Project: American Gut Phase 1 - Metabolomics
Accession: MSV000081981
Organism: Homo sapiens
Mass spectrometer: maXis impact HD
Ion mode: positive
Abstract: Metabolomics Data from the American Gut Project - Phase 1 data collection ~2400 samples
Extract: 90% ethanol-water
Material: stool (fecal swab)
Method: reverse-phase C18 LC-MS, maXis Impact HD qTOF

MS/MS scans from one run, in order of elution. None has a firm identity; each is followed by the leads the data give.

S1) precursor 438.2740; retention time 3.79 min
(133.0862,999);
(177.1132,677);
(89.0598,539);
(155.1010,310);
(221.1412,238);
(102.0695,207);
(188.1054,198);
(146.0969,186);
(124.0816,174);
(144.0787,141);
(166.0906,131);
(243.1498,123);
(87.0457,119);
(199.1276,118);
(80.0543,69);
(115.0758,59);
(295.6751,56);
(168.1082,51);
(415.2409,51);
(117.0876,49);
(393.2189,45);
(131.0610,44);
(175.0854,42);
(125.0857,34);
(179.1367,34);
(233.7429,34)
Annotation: Low-mass fragments fit 146.0969 C10H12N+, 115.0758 C6H11O2+, 89.0598 C4H9O2+.

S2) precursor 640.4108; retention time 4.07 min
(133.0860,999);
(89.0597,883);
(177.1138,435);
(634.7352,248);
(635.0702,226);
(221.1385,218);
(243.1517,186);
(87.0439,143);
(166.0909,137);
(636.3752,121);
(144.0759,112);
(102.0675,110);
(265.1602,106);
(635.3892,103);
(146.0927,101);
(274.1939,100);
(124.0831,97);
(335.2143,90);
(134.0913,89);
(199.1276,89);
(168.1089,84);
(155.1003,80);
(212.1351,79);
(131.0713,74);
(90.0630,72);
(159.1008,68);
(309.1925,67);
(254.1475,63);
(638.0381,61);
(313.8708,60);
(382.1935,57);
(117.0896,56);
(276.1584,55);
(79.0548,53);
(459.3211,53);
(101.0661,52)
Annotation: Low-mass fragments fit 144.0759 C5H10N3O2+, 89.0597 C4H9O2+, 87.0439 C4H7O2+, 79.0548 C6H7+.

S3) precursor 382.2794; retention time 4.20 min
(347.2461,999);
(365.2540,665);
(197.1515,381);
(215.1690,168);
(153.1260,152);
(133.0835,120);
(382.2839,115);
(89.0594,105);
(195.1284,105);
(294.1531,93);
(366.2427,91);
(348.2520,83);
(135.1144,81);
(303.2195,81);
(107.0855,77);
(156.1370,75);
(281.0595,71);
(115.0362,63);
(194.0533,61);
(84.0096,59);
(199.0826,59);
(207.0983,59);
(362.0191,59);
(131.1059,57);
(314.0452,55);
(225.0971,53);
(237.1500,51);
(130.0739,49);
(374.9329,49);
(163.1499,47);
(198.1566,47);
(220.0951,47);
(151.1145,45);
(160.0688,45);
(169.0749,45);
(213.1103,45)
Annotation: Mass differences fit NH3 to 365.2540. Low-mass fragments fit 107.0855 C8H11+, 89.0594 C4H9O2+.

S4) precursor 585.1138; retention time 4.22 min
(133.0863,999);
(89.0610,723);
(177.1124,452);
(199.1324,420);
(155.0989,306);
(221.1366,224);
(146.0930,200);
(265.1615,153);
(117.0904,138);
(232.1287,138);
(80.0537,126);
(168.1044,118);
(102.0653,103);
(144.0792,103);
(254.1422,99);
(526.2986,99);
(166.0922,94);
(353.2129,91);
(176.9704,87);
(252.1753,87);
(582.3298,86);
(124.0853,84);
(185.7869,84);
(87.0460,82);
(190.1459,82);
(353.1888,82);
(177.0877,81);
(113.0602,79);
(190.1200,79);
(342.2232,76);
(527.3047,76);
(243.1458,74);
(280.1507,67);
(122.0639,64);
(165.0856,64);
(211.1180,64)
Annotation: Low-mass fragments fit 113.0602 C6H9O2+, 102.0653 C3H8N3O+.

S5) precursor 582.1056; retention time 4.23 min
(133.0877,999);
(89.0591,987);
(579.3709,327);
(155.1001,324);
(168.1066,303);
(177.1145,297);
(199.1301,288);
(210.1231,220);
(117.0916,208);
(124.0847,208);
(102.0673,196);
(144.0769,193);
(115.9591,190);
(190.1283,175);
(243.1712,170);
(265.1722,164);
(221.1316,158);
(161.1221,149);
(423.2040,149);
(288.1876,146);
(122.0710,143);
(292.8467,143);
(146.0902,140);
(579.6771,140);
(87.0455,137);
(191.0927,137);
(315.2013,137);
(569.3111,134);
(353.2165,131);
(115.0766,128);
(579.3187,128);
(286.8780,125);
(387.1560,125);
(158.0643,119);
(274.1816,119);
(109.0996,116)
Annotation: Low-mass fragments fit 117.0916 C6H13O2+, 89.0591 C4H9O2+.

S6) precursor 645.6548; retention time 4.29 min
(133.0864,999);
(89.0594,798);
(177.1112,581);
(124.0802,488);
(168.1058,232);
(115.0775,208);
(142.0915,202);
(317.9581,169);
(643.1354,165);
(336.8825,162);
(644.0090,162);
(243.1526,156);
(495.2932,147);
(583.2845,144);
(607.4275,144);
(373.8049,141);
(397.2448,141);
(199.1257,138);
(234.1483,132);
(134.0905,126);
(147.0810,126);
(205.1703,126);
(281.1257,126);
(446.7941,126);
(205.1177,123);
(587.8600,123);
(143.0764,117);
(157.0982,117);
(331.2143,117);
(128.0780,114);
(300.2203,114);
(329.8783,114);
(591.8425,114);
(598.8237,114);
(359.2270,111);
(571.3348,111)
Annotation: Low-mass fragments fit 89.0594 C4H9O2+.

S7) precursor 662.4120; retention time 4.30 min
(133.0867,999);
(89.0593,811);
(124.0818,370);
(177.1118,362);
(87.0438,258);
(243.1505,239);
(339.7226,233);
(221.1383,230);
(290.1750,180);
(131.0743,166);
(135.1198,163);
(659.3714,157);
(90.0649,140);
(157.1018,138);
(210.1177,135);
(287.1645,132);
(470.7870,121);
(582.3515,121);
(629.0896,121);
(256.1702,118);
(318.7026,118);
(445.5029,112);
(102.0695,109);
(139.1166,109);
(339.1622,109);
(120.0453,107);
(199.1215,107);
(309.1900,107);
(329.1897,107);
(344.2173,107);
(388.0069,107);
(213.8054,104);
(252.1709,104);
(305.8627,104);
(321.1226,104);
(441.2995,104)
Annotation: Best ion formula, uncertain: C33H60NO12+.

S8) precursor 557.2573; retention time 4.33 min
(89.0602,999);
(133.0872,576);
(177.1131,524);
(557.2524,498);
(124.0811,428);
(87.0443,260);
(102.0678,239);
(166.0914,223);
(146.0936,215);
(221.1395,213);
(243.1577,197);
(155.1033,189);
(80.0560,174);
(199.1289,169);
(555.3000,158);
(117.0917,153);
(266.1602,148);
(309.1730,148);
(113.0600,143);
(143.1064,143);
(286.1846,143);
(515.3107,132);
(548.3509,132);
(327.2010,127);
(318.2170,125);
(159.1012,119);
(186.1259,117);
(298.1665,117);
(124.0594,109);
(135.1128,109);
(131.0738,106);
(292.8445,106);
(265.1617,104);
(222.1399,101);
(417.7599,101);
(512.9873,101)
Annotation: Low-mass fragments fit 117.0917 C6H13O2+, 113.0600 C6H9O2+, 89.0602 C4H9O2+, 87.0443 C4H7O2+.

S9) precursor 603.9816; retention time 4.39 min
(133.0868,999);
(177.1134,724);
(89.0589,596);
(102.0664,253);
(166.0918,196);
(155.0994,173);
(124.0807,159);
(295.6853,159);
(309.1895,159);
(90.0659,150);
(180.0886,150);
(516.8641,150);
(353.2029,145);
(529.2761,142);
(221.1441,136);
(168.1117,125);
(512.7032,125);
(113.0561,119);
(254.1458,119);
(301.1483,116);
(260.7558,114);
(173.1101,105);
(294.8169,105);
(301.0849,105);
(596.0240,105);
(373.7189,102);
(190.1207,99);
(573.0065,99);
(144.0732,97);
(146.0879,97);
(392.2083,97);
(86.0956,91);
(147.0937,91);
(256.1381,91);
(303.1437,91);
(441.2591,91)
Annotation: Low-mass fragments fit 89.0589 C4H9O2+, 86.0956 C5H12N+.

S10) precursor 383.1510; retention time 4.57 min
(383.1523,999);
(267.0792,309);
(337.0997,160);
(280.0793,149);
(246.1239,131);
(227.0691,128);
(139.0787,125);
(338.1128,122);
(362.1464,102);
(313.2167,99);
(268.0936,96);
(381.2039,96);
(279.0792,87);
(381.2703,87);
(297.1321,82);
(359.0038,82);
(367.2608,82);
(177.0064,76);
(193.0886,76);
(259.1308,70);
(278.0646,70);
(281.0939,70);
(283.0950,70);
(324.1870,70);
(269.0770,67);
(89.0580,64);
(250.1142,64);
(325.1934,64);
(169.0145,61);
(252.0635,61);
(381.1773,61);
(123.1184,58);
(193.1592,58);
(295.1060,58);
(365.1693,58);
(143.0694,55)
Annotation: C22H24ClN2O2+; most likely C22H23ClN2O2 as [M+H]+. No structure assigned.

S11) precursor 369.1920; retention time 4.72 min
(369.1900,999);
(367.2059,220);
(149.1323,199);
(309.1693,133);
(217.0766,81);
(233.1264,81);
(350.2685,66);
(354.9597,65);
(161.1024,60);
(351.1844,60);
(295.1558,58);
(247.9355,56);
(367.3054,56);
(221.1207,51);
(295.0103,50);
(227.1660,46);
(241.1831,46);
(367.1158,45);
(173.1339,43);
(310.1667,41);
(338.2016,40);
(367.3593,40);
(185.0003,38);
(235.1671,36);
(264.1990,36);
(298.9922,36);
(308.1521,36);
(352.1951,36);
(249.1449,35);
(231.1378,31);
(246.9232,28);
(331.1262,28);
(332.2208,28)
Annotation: Mass differences fit C2H4O2 to 309.1693. Low-mass fragments fit 149.1323 C11H17+.

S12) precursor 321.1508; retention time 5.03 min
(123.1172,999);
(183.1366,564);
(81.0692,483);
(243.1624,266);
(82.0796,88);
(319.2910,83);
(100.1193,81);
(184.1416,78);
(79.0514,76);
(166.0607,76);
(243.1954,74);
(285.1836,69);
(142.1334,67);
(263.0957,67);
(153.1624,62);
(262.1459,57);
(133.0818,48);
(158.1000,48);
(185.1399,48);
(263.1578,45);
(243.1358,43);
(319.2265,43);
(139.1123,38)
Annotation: Low-mass fragments fit 123.1172 C9H15+, 81.0692 C6H9+.

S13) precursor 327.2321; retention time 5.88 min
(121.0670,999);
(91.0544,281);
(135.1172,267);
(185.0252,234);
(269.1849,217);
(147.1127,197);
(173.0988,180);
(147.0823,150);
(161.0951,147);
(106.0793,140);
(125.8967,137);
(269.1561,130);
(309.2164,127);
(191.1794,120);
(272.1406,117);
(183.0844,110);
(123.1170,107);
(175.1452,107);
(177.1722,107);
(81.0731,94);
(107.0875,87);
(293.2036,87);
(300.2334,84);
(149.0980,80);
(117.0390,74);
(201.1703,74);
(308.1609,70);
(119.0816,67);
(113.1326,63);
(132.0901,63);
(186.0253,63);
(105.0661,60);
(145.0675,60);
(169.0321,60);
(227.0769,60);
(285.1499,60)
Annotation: Ion formula C22H31O2+; adduct and structure open. Some main peaks are unassigned, so the spectrum may be mixed.

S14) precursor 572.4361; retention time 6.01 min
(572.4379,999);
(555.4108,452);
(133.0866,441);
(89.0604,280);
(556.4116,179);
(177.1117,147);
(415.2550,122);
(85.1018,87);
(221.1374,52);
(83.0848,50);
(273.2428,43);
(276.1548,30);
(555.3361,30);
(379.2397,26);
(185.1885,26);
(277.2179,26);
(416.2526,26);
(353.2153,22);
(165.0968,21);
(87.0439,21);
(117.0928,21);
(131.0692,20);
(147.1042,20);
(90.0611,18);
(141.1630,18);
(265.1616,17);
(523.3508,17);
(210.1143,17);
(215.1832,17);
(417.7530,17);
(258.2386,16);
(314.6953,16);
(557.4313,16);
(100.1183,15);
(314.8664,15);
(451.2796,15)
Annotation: [M+NH4]+ of C28H58O10; a weak lead is CCCCCCCCCCOCCOCCOCCOCCOCCOCCOCCOCCOCCO or something close to it. Estimated probability 0.51.
Candidates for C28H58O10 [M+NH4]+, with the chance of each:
  CCCCCCCCCCOCCOCCOCCOCCOCCOCCOCCOCCOCCO 0.38
  none of these 0.62
Annotated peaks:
  83.0848 C6H11+
  85.1018 C6H13+
  87.0439 C4H7O2+
  89.0604 C4H9O2+
  131.0692 C6H11O3+
  185.1885 C12H25O+
  221.1374 C10H21O5+
  273.2428 C16H33O3+
  415.2550 C18H39O10+
  555.4108 C28H59O10+
  572.4379 C28H62NO10+ precursor

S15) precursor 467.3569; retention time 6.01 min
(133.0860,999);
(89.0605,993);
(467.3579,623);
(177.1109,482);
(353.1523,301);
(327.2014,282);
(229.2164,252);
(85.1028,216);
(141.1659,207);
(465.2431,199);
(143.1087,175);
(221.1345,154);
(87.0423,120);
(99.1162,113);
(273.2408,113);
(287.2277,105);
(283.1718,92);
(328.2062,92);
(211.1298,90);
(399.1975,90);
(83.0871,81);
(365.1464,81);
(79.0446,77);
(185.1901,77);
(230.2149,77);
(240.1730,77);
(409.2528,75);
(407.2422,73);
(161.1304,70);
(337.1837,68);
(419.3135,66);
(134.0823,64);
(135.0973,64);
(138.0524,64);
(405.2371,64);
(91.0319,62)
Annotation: Low-mass fragments fit 99.1162 C7H15+, 89.0605 C4H9O2+. Formula candidates: C24H51O8+ (score 0.26, explains 47%).
